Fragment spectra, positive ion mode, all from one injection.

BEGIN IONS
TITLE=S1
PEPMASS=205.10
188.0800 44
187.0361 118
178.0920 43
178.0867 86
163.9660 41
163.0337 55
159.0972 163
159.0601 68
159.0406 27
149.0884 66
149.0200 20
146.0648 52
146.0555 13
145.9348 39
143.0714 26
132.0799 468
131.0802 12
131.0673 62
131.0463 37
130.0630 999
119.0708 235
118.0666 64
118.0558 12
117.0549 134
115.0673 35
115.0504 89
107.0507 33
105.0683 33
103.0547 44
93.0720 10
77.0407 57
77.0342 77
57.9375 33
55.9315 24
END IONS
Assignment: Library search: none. No confident formula. By mass alone: 115.0504 C4H7N2O2+. tR 385 s.

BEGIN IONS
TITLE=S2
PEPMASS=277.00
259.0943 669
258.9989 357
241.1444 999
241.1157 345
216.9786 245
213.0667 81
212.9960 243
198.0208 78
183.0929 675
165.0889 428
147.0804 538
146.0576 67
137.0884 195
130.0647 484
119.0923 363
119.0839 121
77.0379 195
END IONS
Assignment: Reads as inorganic or metal-containing ion. This scan alone may not settle the call. tR 385 s.

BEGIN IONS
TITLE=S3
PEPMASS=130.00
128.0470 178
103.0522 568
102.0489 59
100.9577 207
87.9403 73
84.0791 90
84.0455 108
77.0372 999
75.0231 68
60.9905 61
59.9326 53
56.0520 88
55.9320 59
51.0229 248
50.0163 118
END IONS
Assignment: Reads as inorganic or metal-containing ion. This scan alone may not settle the call. tR 385 s.

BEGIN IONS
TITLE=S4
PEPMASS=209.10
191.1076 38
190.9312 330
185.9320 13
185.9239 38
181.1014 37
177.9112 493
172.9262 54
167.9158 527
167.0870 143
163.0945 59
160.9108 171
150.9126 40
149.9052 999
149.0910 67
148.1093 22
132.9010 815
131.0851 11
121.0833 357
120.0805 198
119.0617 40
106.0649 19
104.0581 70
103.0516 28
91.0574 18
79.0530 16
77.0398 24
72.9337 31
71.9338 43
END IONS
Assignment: Reads as inorganic or metal-containing ion. The spectrum may be mixed. tR 385 s.

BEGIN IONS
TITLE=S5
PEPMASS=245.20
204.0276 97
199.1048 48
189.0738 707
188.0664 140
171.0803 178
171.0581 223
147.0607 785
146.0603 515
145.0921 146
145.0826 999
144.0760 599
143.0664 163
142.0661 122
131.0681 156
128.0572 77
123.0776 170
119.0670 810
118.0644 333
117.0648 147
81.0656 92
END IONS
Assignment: Reads as inorganic or metal-containing ion. This scan alone may not settle the call. tR 386 s.

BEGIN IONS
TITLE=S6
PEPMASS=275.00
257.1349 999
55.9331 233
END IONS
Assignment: Reads as inorganic or metal-containing ion. This scan alone may not settle the call. tR 386 s.

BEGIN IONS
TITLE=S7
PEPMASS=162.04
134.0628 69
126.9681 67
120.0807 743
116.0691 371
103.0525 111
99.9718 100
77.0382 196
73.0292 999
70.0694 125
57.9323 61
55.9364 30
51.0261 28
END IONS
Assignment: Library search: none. No confident formula. tR 386 s.

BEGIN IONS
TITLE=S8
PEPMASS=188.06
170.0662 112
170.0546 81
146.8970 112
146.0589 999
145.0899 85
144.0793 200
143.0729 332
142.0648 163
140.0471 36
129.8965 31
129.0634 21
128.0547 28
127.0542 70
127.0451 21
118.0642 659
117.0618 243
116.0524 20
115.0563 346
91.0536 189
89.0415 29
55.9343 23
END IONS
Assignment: Reads as inorganic or metal-containing ion. This scan alone may not settle the call. tR 386 s.

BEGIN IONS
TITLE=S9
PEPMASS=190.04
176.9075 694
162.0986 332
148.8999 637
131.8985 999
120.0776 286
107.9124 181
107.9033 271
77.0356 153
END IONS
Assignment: Reads as inorganic or metal-containing ion. tR 386 s.

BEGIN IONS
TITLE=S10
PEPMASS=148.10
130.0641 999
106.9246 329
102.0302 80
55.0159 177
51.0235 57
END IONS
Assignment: Reads as inorganic or metal-containing ion. This scan alone may not settle the call. tR 387 s.

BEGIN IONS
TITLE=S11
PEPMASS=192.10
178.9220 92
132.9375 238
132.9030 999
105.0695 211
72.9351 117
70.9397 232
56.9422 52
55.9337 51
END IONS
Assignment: Reads as inorganic or metal-containing ion. This scan alone may not settle the call. tR 387 s.

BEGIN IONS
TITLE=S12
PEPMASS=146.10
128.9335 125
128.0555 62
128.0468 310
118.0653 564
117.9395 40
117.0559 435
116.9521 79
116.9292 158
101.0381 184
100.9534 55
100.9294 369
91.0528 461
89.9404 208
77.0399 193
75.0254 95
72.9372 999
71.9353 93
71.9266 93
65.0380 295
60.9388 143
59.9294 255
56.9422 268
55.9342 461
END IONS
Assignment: Reads as inorganic or metal-containing ion. This scan alone may not settle the call. tR 387 s.

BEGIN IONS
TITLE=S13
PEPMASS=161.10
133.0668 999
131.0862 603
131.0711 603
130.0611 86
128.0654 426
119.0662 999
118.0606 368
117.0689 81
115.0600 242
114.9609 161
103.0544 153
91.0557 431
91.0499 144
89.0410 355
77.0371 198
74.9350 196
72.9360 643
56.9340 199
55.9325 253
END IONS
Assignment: Reads as inorganic or metal-containing ion. This scan alone may not settle the call. tR 387 s.

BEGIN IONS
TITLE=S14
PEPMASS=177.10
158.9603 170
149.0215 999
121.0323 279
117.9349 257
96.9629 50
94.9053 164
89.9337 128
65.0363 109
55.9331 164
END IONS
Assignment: Reads as inorganic or metal-containing ion. This scan alone may not settle the call. tR 387 s.

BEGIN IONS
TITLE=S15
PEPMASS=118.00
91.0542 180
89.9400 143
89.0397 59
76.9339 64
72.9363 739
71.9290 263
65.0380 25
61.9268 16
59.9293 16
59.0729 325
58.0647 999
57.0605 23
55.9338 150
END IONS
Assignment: Reads as inorganic or metal-containing ion. tR 387 s.

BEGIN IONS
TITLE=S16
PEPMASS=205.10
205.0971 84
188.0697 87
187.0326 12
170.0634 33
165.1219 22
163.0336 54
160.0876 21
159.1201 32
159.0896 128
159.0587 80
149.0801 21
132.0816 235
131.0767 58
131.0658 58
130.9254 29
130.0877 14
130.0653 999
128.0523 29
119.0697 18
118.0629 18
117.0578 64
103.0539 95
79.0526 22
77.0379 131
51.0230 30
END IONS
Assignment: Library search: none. No confident formula. By mass alone: 103.0539 C8H7+. tR 388 s.

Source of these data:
Species: Mus musculus
MS platform: ABI Sciex 5600 TripleTOF
Material: serum
Genotype: Ahr heterozygous (Ahr+/-)
Treatment: none (chow diet)
Title: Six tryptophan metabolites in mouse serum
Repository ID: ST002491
